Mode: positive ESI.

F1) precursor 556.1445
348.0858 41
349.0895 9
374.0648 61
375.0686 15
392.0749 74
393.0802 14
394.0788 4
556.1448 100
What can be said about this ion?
Tentative formulas, best first: C22H31NNaO12S+ (94% of fragment height). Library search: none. Elutes at 3.6 min.

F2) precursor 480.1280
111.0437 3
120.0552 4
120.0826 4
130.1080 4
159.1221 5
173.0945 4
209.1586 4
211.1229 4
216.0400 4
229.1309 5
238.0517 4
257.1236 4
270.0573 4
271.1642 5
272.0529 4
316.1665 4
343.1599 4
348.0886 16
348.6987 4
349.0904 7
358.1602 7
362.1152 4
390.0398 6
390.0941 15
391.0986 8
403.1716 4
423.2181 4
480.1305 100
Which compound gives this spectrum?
Best ion formula, uncertain: C25H22NO9+. A better scan would help confirm this. Elutes at 3.6 min.

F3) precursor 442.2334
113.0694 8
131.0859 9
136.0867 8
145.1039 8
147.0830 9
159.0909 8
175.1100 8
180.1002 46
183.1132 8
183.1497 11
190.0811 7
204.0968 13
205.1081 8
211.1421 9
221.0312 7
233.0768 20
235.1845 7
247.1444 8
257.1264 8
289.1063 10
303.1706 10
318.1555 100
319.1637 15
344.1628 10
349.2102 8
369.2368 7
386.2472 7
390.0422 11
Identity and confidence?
The ion is C24H32N3O5+. A better scan would help confirm this. (p = 0.92). Elutes at 3.6 min.
Possible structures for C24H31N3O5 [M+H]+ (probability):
- Phe-Tyr-Leu, CC(C)CC(NC(=O)C(Cc1ccc(O)cc1)NC(=O)C(N)Cc1ccccc1)C(=O)O: 0.13
- Tyr-Phe-Leu, CC(C)CC(NC(=O)C(Cc1ccccc1)NC(=O)C(N)Cc1ccc(O)cc1)C(=O)O: 0.12
- Tyr-Phe-Ile, CCC(C)C(NC(=O)C(Cc1ccccc1)NC(=O)C(N)Cc1ccc(O)cc1)C(=O)O: 0.06
- Phe-Tyr-Ile, CCC(C)C(NC(=O)C(Cc1ccc(O)cc1)NC(=O)C(N)Cc1ccccc1)C(=O)O: 0.06
- Phe-Leu-Tyr, CC(C)CC(NC(=O)C(N)Cc1ccccc1)C(=O)NC(Cc1ccc(O)cc1)C(=O)O: 0.05
- other: 0.58
Assigned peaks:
- m/z 131.0859 C10H11+
- m/z 136.0867 C7H10N3+
- m/z 159.0909 C10H11N2+
- m/z 183.1132 C9H15N2O2+
- m/z 183.1497 C10H19N2O+
- m/z 190.0811 C6H12N3O4+
- m/z 204.0968 C7H14N3O4+
- m/z 247.1444 C14H19N2O2+
- m/z 289.1063 C16H17O5+
- m/z 303.1706 C17H23N2O3+
- m/z 318.1555 C17H22N2O4+•
- m/z 319.1637 C17H23N2O4+
- m/z 344.1628 C23H22NO2+
- m/z 349.2102 C19H29N2O4+

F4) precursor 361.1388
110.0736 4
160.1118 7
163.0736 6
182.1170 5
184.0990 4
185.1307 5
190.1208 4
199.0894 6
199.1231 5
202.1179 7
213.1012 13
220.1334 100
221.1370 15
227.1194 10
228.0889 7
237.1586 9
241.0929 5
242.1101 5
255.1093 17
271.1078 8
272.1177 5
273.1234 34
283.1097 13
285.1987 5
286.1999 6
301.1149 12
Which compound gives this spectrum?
C18H21N2O6+; most likely C18H20N2O6 as [M+H]+. No structure assigned. A better scan would help confirm this. (p = 0.80). Elutes at 3.7 min.
Assigned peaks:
- m/z 160.1118 C11H14N+
- m/z 182.1170 C10H16NO2+
- m/z 199.1231 C13H15N2+
- m/z 213.1012 C13H13N2O+
- m/z 220.1334 C13H18NO2+
- m/z 255.1093 C12H17NO5+•
- m/z 271.1078 C15H15N2O3+
- m/z 273.1234 C15H17N2O3+

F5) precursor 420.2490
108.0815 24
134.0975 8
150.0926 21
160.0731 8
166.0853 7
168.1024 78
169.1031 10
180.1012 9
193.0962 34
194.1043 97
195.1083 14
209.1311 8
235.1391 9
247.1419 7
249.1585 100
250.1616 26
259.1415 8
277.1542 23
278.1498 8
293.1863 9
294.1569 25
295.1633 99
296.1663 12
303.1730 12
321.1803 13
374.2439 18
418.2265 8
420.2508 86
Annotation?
Best ion formula, uncertain: C22H34N3O5+. (p = 0.75). Elutes at 3.7 min.
Assigned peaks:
- m/z 108.0815 C7H10N+
- m/z 166.0853 C9H12NO2+
- m/z 168.1024 C9H14NO2+
- m/z 180.1012 C10H14NO2+
- m/z 193.0962 C10H13N2O2+
- m/z 194.1043 C10H14N2O2+•
- m/z 249.1585 C14H21N2O2+
- m/z 277.1542 C15H21N2O3+
- m/z 278.1498 C14H20N3O3+
- m/z 293.1863 C16H25N2O3+
- m/z 294.1569 C15H22N2O4+•
- m/z 303.1730 C20H21N3+•
- m/z 321.1803 C17H25N2O4+
- m/z 374.2439 C21H32N3O3+
- m/z 420.2508 C22H34N3O5+ precursor

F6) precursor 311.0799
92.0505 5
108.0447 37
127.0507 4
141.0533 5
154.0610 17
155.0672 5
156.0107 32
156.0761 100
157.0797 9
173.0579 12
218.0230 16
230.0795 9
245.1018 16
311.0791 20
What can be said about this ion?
Likely Sulfadimethoxine, COc1cc(NS(=O)(=O)c2ccc(N)cc2)nc(OC)n1 (C12H14N4O4S, [M+H]+). Class: Benzene and substituted derivatives. (p = 0.79). Elutes at 3.8 min.
Possible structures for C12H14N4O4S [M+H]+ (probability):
- Sulfadimethoxine, COc1cc(NS(=O)(=O)c2ccc(N)cc2)nc(OC)n1: 0.79
- sulphamoprine, COc1cc(OC)nc(NS(=O)(=O)c2ccc(N)cc2)n1: 0.09
- Sulfadoxine, COc1ncnc(NS(=O)(=O)c2ccc(N)cc2)c1OC: 0.05
- other: 0.07
Assigned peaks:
- m/z 108.0447 C6H6NO+
- m/z 127.0507 C5H7N2O2+
- m/z 154.0610 C6H8N3O2+
- m/z 156.0107 C6H6NO2S+
- m/z 156.0761 C6H10N3O2+
- m/z 173.0579 C9H7N3O+•
- m/z 218.0230 C6H8N3O4S+
- m/z 311.0791 C12H15N4O4S+ precursor

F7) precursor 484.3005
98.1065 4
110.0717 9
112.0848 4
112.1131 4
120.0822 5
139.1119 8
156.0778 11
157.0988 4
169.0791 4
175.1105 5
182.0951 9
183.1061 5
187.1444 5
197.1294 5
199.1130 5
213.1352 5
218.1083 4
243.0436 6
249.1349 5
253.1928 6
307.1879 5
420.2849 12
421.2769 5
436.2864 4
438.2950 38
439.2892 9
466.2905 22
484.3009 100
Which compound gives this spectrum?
Precursor loses H2O to 466.2905, CH2O2 to 438.2950, CH2O2 + H2O to 420.2849. Low-mass fragments fit 139.1119 C9H15O+. Formula: undetermined. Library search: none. Elutes at 3.8 min.

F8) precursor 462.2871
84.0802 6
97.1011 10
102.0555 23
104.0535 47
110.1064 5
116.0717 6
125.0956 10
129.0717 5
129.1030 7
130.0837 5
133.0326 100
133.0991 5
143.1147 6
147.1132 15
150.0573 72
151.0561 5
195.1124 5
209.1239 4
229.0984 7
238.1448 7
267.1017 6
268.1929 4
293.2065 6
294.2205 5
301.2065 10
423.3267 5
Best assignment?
Best ion formula, uncertain: C23H44NO6S+. A better scan would help confirm this. (p = 0.78). Elutes at 3.8 min.
Assigned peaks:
- m/z 84.0802 C5H10N+
- m/z 97.1011 C7H13+
- m/z 102.0555 C4H8NO2+
- m/z 104.0535 C4H10NS+
- m/z 125.0956 C8H13O+
- m/z 133.0326 C5H9O2S+
- m/z 150.0573 C5H12NO2S+
- m/z 294.2205 C21H28N+

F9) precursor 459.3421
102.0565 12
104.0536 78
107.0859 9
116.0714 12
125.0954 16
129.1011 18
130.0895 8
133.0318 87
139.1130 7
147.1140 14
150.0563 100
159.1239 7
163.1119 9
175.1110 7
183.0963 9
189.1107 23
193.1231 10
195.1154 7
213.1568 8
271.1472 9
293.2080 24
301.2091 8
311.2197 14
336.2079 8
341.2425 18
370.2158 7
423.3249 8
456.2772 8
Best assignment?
Best ion formula, uncertain: C24H47N2O6+. A better scan would help confirm this. Elutes at 3.9 min.

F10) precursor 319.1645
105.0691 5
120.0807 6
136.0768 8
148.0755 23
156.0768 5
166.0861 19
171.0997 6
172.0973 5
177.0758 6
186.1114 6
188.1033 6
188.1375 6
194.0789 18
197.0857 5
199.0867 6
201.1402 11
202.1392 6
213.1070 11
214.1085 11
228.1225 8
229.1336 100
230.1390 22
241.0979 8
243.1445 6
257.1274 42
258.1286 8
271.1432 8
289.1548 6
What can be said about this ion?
C17H23N2O4+; most likely C17H22N2O4 as [M+H]+. No structure assigned. (p = 0.78). Elutes at 3.9 min.
Assigned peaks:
- m/z 105.0691 C8H9+
- m/z 120.0807 C8H10N+
- m/z 148.0755 C9H10NO+
- m/z 166.0861 C9H12NO2+
- m/z 172.0973 C8H14NO3+
- m/z 186.1114 C9H16NO3+
- m/z 199.0867 C12H11N2O+
- m/z 228.1225 C11H18NO4+
- m/z 229.1336 C14H17N2O+
- m/z 241.0979 C14H13N2O2+
- m/z 257.1274 C15H17N2O2+
- m/z 271.1432 C16H19N2O2+
- m/z 289.1548 C16H21N2O3+

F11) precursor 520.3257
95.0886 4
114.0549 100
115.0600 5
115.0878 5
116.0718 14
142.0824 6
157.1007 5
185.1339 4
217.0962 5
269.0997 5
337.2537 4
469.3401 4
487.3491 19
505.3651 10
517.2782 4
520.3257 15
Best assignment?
Best ion formula, uncertain: C29H46NO7+. (p = 0.52). Elutes at 4.0 min.
Assigned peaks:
- m/z 114.0549 C5H8NO2+
- m/z 157.1007 C12H13+
- m/z 337.2537 C24H33O+
- m/z 520.3257 C29H46NO7+ precursor

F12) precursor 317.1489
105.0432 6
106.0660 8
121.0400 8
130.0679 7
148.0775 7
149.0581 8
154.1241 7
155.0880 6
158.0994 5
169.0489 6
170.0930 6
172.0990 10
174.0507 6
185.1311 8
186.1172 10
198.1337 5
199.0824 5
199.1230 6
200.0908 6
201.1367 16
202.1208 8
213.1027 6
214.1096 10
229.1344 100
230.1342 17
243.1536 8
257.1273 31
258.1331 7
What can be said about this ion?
C17H21N2O4+; most likely C17H20N2O4 as [M+H]+. No structure assigned. Elutes at 4.0 min.

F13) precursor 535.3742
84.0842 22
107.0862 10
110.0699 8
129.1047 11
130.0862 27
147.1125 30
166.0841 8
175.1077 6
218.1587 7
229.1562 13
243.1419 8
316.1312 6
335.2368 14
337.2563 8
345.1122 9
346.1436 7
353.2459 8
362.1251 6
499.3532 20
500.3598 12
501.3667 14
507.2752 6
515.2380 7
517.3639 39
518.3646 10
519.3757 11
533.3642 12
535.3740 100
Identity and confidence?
The ion is C30H51N2O6+. Elutes at 4.0 min.

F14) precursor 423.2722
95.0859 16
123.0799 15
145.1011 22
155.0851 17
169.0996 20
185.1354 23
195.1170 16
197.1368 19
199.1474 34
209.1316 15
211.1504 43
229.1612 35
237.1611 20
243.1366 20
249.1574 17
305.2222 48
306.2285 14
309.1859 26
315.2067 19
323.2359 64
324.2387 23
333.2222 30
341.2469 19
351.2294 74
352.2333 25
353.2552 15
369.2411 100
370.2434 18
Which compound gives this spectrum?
Best ion formula, uncertain: C24H39O6+. A better scan would help confirm this. Elutes at 4.1 min.

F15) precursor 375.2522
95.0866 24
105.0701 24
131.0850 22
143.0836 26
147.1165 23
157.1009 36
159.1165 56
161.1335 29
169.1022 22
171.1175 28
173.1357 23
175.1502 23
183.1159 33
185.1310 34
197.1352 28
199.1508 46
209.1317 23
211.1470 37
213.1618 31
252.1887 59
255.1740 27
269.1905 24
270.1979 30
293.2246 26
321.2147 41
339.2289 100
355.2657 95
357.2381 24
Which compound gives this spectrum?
The ion is C23H35O4+. Elutes at 4.1 min.

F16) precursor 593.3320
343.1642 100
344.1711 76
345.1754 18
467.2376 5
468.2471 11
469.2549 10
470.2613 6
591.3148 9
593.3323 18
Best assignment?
C33H45N4O6+; most likely C33H44N4O6 as [M+H]+. No structure assigned. Class: Tetrapyrroles and derivatives. (p = 0.73). Elutes at 4.1 min.
Possible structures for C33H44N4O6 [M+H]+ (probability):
- CCC1=C(C)C(Cc2[nH]c(C=C3N=C(CC4NC(=O)C(C)C4CC)C(C)=C3CCC(=O)O)c(CCC(=O)O)c2C)NC1=O (in silico): 0.16
- other: 0.84
Assigned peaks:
- m/z 343.1642 C19H23N2O4+
- m/z 344.1711 C19H24N2O4+•
- m/z 468.2471 C26H34N3O5+
- m/z 593.3323 C33H45N4O6+ precursor

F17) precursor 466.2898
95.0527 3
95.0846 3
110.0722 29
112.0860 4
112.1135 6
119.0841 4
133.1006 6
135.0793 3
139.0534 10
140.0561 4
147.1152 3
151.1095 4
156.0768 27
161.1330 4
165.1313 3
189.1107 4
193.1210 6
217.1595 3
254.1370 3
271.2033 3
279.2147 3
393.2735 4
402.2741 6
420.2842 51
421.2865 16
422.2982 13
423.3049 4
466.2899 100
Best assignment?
Best ion formula, uncertain: C24H40N3O6+. (p = 0.69). Elutes at 4.2 min.
Assigned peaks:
- m/z 95.0846 C7H11+
- m/z 112.0860 C5H10N3+
- m/z 133.1006 C10H13+
- m/z 139.0534 C11H7+
- m/z 156.0768 C6H10N3O2+
- m/z 161.1330 C12H17+
- m/z 193.1210 C10H15N3O+•
- m/z 217.1595 C15H21O+
- m/z 393.2735 C22H37N2O4+
- m/z 402.2741 C23H36N3O3+
- m/z 420.2842 C23H38N3O4+
- m/z 466.2899 C24H40N3O6+ precursor

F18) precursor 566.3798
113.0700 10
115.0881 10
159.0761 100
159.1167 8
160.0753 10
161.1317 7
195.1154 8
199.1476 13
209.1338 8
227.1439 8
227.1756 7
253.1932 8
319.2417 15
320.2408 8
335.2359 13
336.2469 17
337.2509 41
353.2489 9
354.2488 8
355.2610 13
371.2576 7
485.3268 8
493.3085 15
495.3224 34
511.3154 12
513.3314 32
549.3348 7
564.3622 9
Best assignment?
C30H52N3O7+; most likely C30H51N3O7 as [M+H]+. No structure assigned. Class: Steroids and steroid derivatives. (p = 0.76). Elutes at 4.3 min.
Assigned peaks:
- m/z 113.0700 C5H9N2O+
- m/z 159.0761 C6H11N2O3+
- m/z 159.1167 C12H15+
- m/z 160.0753 C10H10NO+
- m/z 161.1317 C12H17+
- m/z 199.1476 C15H19+
- m/z 227.1756 C12H23N2O2+
- m/z 354.2488 C16H36NO7+
- m/z 371.2576 C24H35O3+
- m/z 495.3224 C30H43N2O4+
- m/z 513.3314 C30H45N2O5+

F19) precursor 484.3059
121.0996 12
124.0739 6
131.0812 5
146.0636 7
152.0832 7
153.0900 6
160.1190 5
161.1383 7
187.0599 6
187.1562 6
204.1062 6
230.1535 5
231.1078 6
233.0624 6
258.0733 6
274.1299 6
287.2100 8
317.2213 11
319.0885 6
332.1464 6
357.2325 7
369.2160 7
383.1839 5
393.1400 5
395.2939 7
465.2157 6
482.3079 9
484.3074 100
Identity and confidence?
Best ion formula, uncertain: C29H42NO5+. A better scan would help confirm this. Elutes at 4.3 min.

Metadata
Organism or sample type: Mus musculus
Acquired on: impact
Health: healthy
Material: caecum tissue
Extract: methanol-water (1:1)
Method: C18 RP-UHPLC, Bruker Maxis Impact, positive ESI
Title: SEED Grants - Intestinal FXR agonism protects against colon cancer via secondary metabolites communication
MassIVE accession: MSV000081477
